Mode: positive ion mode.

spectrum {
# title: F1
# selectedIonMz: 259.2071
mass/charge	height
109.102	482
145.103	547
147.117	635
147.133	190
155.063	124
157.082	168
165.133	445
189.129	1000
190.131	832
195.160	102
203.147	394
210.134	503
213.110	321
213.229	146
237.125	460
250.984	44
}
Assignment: Best ion formula, uncertain: C18H27O+. A better scan would help confirm this. Much of the strong signal is not assigned to this ion. Retention 118 s.

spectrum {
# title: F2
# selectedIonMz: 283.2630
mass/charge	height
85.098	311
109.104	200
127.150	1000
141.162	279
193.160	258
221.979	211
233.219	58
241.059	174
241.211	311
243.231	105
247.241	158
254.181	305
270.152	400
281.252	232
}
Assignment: Best ion formula, uncertain: C18H35O2+. Much of the strong signal is not assigned to this ion. Retention 118 s.

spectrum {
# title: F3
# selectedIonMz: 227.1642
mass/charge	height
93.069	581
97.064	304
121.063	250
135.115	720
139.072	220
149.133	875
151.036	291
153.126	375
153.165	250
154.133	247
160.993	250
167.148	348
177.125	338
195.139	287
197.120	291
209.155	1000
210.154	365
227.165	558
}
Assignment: Ion formula C13H23O3+; adduct and structure open. Retention 121 s.

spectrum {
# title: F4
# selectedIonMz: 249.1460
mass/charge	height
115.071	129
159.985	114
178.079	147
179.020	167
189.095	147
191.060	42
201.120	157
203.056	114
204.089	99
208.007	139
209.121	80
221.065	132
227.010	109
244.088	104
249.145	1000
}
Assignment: Ion formula C13H22NaO3+; adduct and structure open. Another ion of the same compound would help confirm this. Much of the strong signal is not assigned to this ion. Retention 121 s.

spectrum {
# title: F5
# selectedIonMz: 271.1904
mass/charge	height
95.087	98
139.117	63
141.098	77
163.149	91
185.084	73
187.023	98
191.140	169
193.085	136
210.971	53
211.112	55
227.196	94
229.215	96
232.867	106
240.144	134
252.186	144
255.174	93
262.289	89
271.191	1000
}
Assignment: Best ion formula, uncertain: C15H27O4+. Retention 122 s.

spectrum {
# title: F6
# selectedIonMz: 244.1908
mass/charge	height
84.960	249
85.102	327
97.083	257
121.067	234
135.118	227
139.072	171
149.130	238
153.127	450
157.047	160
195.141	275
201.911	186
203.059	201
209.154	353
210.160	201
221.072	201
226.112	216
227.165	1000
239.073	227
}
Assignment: Ion formula C13H26NO3+; adduct and structure open. Retention 122 s.

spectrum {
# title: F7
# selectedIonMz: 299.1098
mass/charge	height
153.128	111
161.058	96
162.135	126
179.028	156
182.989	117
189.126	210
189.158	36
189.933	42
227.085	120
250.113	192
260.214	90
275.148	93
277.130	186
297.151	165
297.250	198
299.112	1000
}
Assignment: Ion formula C12H20NaO7+; adduct and structure open. Another ion of the same compound would help confirm this. Retention 123 s.

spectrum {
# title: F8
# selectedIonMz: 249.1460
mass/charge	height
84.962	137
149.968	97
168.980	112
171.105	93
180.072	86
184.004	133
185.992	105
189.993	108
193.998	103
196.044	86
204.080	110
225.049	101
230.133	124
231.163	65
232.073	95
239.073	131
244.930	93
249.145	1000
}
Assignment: Ion formula C13H22NaO3+; adduct and structure open. Another ion of the same compound would help confirm this. Much of the strong signal is not assigned to this ion. Retention 124 s.

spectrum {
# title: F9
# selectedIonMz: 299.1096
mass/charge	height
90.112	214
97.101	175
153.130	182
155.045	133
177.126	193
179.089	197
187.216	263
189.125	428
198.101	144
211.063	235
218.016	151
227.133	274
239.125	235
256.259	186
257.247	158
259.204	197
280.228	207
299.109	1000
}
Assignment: Ion formula C12H20NaO7+; adduct and structure open. Another ion of the same compound would help confirm this. Retention 124 s.

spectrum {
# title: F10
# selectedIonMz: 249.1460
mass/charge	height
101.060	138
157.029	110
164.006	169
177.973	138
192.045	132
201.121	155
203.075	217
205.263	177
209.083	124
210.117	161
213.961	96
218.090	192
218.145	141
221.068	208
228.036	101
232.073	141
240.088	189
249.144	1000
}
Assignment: Ion formula C13H22NaO3+; adduct and structure open. Another ion of the same compound would help confirm this. Much of the strong signal is not assigned to this ion. Retention 125 s.

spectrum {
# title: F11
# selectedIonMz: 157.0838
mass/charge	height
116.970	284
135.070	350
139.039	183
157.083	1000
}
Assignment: Best ion formula, uncertain: C6H14NaO3+. Another ion of the same compound would help confirm this. Retention 126 s.

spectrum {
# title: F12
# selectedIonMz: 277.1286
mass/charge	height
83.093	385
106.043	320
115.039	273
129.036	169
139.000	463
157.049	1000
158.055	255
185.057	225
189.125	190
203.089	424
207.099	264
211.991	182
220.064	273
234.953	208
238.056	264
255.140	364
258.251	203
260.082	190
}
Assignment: Tentatively Triethyl citrate, CCOC(=O)CC(O)(CC(=O)OCC)C(=O)OCC (C12H20O7, [M+H]+). Much of the strong signal is not assigned to this ion. Retention 130 s.

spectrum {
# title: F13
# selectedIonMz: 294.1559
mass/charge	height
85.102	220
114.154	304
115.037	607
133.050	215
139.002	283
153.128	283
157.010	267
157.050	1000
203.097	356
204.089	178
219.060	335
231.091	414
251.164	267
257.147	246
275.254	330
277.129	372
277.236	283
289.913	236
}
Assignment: [M+NH4]+ of C12H20O7; a weak lead is Triethyl citrate, CCOC(=O)CC(O)(CC(=O)OCC)C(=O)OCC or something close to it. Much of the strong signal is not assigned to this ion. Retention 130 s.

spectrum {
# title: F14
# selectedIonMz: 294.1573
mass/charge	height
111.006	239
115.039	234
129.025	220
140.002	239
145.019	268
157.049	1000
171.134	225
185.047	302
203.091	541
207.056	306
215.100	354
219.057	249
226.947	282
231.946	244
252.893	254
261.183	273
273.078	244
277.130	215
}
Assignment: Best ion formula, uncertain: C12H24NO7+. A better scan would help confirm this. Much of the strong signal is not assigned to this ion. Retention 132 s.

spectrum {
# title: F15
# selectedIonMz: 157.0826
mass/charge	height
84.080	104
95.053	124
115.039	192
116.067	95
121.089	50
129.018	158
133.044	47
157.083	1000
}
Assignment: Low-mass fragments fit 84.080 C5H10N+. Commonly read as 84.080 (lysine or pipecolate immonium), though other structures fit. Retention 132 s.

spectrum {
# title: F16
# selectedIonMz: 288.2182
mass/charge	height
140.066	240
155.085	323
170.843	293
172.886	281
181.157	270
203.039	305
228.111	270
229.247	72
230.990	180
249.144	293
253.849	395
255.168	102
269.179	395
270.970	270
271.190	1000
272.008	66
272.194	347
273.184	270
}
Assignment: Best ion formula, uncertain: C15H30NO4+. A better scan would help confirm this. Much of the strong signal is not assigned to this ion. Retention 134 s.

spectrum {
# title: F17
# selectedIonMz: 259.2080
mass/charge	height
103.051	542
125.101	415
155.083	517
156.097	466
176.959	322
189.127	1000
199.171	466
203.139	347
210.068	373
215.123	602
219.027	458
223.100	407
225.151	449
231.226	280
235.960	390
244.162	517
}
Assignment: Best ion formula, uncertain: C18H27O+. A better scan would help confirm this. Much of the strong signal is not assigned to this ion. Retention 135 s.

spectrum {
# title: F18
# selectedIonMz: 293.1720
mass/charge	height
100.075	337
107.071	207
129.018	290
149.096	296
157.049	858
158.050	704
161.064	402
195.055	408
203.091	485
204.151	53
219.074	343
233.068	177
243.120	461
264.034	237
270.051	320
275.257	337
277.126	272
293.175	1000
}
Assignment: Best ion formula, uncertain: C15H26NaO4+. Another ion of the same compound would help confirm this. Much of the strong signal is not assigned to this ion. Retention 135 s.

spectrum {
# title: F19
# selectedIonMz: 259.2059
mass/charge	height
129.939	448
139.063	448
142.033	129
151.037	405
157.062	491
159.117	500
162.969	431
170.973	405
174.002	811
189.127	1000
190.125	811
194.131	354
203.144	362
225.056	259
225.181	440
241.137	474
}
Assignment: Precursor loses C4H8 to 203.144. Low-mass fragments fit 159.117 C12H15+. Retention 136 s.

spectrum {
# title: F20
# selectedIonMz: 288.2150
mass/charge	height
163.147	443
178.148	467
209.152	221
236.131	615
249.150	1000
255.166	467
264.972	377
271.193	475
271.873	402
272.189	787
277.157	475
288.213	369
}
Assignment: Best ion formula, uncertain: C15H30NO4+. Much of the strong signal is not assigned to this ion. Retention 145 s.

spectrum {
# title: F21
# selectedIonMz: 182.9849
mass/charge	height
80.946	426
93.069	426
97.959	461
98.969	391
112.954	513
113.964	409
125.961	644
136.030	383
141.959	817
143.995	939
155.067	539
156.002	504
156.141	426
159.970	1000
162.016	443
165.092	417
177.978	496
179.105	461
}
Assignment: Likely inorganic or metal-containing ion. A better scan would help confirm this. Estimated probability 0.78. Retention 147 s.

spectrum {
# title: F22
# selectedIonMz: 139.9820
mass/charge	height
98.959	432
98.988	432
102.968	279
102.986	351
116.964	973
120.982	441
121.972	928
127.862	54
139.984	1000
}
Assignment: Likely inorganic or metal-containing ion. A better scan would help confirm this. Estimated probability 0.77. Retention 149 s.

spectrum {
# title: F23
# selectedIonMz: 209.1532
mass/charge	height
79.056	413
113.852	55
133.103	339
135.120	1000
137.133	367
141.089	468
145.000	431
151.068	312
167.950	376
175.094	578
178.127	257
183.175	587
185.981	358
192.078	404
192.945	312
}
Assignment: Best ion formula, uncertain: C13H21O2+. A better scan would help confirm this. Much of the strong signal is not assigned to this ion. Retention 151 s.

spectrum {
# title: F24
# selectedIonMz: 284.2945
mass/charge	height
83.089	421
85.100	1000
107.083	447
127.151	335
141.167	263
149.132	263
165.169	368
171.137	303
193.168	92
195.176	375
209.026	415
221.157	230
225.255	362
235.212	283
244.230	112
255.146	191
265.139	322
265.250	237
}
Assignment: Best ion formula, uncertain: C18H38NO+. Much of the strong signal is not assigned to this ion. Retention 151 s.

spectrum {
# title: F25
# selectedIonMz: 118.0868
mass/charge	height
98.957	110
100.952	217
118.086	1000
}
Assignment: Best ion formula, uncertain: C5H12NO2+. A better scan would help confirm this. Retention 151 s.

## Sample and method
Species named by the depositors: Homo sapiens
Mass spectrometer: maXis
Preparation in this study: Products extracted in 50:50 ethanol/water, dried, resuspended with internal standards (fluconazole, amitriptyline); UPLC C18 column, maXis Q-TOF, positive ESI, data-dependent MS/MS, m/z 80-2000.
Run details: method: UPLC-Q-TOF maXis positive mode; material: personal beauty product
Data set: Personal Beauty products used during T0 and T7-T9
